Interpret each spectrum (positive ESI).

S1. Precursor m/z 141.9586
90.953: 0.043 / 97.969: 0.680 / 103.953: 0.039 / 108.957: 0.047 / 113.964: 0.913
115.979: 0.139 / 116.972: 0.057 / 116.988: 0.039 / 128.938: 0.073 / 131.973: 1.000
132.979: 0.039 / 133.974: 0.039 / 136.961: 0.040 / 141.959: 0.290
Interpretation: Likely inorganic or metal-containing ion. Retention 601 s.

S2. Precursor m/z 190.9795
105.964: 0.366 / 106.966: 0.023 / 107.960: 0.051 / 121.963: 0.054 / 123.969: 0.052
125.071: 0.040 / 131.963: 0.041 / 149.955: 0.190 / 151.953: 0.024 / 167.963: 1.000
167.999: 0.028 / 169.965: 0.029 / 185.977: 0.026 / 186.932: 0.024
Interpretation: Likely inorganic or metal-containing ion. Retention 599 s.

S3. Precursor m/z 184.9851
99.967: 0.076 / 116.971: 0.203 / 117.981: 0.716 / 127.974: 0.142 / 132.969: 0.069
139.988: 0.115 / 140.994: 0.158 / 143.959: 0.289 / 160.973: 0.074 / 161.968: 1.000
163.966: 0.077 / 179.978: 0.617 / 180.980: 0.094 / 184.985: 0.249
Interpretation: Likely inorganic or metal-containing ion. Retention 598 s.

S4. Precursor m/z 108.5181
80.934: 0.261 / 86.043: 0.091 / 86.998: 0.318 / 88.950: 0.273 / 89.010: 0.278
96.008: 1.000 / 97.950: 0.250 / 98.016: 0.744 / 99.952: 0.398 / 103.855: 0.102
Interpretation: Likely inorganic or metal-containing ion. This scan alone may not settle the call. Retention 599 s.

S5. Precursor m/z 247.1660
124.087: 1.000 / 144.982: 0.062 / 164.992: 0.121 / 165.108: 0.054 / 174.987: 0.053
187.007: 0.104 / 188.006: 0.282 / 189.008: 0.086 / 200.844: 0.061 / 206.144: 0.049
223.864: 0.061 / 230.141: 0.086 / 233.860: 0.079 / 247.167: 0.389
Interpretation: Ion formula probably C12H19N6+. This scan alone may not settle the call. Retention 596 s.
Assigned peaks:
  247.167 precursor
  230.141 C12H16N5+ loss of NH3
  124.087 C6H10N3+ loss of C6H9N3

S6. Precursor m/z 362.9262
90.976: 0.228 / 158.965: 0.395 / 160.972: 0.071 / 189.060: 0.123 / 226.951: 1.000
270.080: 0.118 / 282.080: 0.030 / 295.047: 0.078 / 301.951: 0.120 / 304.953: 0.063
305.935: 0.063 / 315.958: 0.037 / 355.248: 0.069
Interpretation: Likely inorganic or metal-containing ion. Retention 597 s.

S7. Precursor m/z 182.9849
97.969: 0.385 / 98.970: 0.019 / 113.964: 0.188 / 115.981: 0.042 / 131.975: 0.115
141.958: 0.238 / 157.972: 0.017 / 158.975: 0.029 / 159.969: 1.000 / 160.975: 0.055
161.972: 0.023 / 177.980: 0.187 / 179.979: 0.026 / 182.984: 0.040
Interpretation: Likely inorganic or metal-containing ion. Retention 600 s.

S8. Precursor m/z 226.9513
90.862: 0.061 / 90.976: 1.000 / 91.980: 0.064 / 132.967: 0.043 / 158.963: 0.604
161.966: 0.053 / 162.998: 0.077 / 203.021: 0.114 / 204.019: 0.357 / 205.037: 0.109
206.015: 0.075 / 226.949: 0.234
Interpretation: Likely inorganic or metal-containing ion. Retention 596 s.

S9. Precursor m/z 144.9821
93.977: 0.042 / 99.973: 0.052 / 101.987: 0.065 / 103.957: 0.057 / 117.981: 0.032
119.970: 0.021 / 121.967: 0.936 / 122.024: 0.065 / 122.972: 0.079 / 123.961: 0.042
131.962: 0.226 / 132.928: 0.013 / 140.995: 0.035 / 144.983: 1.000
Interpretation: Likely inorganic or metal-containing ion. Retention 601 s.

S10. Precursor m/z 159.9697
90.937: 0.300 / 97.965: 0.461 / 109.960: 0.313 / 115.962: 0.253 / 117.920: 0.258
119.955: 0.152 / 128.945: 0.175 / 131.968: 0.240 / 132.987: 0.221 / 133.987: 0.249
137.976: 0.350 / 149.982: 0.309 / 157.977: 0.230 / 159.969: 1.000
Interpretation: Ion formula probably C4H2NO4S+. This scan alone may not settle the call. Much of the strong signal is not assigned to this ion. Retention 599 s.

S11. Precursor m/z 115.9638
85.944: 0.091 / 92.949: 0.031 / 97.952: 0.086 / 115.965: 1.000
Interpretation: Likely inorganic or metal-containing ion. Retention 598 s.

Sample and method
Organism or sample type: Homo sapiens
Mass spectrometer: maXis
Preparation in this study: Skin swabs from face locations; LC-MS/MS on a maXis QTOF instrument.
Treatment: Colgate facial cleanser
Time: day 14, 84 hours after use
Material: facial skin swab
Title: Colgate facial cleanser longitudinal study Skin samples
